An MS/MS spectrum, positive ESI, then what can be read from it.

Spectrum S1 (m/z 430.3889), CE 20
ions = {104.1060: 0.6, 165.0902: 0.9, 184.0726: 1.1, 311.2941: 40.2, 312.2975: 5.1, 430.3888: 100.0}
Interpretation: Ion formula probably C25H52NO4+.
Peak assignments: 311.2941 = C20H39O2+ loss of C5H13NO2; 430.3888 = precursor

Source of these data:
Source given for the study: Homo sapiens
Data set: Recurrent unidentified spectra of human plasma (consensus spectra)
